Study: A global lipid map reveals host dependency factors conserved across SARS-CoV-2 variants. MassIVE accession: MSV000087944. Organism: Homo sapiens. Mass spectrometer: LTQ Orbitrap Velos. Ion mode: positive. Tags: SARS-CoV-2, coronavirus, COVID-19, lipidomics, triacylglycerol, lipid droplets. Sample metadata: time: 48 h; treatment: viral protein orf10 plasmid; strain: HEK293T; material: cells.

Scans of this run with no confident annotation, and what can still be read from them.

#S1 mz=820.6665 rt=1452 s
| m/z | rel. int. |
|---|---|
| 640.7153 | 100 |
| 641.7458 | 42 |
Ion formula probably C47H91NNaO8+. This ion alone may not settle the call.

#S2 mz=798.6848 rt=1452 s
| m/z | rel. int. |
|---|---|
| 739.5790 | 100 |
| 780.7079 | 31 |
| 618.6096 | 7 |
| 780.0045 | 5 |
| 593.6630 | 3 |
Ion formula probably C47H92NO8+. This scan alone may not settle the call. Much of the strong signal is not assigned to this ion.

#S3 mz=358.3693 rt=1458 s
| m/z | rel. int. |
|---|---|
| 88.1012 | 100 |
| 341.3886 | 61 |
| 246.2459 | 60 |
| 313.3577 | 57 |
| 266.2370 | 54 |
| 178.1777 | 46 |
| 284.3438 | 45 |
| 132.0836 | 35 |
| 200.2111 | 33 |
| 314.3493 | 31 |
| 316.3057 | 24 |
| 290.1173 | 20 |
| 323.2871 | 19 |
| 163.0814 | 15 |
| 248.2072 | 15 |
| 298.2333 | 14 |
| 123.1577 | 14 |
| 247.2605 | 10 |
Ion formula probably C22H48NO2+. Much of the strong signal is not assigned to this ion.

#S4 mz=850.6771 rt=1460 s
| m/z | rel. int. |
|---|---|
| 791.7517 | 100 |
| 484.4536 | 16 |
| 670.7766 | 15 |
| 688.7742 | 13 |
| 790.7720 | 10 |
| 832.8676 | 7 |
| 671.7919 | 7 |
Ion formula probably C48H93NNaO9+. This ion alone may not settle the call.

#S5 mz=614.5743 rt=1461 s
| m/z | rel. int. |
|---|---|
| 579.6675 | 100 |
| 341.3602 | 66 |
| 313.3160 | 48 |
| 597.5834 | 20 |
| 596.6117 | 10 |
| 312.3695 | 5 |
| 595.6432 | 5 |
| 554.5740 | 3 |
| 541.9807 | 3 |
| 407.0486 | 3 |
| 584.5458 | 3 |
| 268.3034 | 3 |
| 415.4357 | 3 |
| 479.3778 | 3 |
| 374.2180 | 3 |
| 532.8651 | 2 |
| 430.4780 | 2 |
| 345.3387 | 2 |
Ion formula probably C37H76NO5+. This scan alone may not settle the call.

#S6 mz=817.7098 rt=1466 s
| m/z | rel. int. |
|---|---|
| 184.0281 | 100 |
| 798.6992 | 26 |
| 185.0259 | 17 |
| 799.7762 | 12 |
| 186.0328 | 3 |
Ion formula probably C47H96N2O6P+. The selected precursor is its M+2 isotope peak.

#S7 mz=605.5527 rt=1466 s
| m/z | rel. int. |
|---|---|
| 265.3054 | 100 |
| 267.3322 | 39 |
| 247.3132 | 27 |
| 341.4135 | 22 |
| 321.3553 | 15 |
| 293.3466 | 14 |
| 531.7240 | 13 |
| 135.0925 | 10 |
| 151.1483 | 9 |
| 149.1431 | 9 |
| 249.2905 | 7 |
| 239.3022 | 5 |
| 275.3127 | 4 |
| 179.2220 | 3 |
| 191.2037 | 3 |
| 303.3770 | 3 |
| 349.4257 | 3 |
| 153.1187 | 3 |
Ion formula C39H73O4+; adduct and structure open. This scan alone may not settle the call. Much of the strong signal is not assigned to this ion.

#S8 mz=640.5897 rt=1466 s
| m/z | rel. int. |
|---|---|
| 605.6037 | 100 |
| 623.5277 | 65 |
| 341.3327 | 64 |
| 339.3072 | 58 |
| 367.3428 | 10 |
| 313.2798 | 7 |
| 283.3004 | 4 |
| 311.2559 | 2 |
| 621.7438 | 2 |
Ion formula C39H78NO5+; adduct and structure open. This scan alone may not settle the call. Much of the strong signal is not assigned to this ion.

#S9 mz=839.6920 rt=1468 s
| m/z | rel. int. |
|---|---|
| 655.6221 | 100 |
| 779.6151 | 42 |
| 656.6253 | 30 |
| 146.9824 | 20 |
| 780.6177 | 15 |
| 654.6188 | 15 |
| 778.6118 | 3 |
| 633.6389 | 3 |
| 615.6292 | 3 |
A weak lead: SM 42:1;O2, C47H95N2O6P, [M+Na]+. The selected precursor is its M+2 isotope peak.

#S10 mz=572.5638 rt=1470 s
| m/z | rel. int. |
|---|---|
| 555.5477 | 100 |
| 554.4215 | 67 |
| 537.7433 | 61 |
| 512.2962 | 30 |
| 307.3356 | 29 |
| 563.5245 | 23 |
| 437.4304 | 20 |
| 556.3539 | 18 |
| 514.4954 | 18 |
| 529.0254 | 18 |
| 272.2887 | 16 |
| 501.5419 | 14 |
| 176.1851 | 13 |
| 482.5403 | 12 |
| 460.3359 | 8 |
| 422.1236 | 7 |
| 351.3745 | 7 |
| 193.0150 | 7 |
Ion formula probably C35H74NO4+. This scan alone may not settle the call.

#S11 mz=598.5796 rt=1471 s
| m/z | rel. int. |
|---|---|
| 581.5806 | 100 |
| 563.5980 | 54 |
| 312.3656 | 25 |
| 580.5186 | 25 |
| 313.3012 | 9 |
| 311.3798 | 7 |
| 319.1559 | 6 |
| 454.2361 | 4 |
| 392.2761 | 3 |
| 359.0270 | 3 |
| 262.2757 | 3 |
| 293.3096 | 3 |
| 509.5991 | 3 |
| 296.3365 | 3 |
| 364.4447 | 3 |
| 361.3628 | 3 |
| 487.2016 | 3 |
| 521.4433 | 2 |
Ion formula probably C37H76NO4+. Much of the strong signal is not assigned to this ion.

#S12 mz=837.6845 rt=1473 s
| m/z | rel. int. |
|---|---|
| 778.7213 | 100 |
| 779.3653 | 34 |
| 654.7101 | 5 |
Ion formula C47H95N2NaO6P+; adduct and structure open. This scan alone may not settle the call. Much of the strong signal is not assigned to this ion.

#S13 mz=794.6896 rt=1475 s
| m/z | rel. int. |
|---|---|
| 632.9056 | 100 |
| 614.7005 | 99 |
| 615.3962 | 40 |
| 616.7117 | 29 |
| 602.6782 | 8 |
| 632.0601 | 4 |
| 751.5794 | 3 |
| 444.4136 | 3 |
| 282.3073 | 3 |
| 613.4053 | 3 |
Ion formula C48H92NO7+; adduct and structure open. This scan alone may not settle the call. Much of the strong signal is not assigned to this ion.

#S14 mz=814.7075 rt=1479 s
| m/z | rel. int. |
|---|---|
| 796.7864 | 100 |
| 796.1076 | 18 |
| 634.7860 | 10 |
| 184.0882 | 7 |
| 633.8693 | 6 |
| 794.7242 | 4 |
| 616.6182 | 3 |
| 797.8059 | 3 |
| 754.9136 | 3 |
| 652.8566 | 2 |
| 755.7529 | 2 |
Ion formula probably C48H94NO8+. The selected precursor is its M+2 isotope peak.

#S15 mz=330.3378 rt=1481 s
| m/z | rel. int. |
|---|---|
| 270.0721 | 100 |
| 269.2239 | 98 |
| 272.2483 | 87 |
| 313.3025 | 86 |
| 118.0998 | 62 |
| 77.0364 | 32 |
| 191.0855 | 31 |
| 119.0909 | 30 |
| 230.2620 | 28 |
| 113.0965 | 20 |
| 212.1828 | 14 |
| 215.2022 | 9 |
Ion formula probably C20H44NO2+. Much of the strong signal is not assigned to this ion.
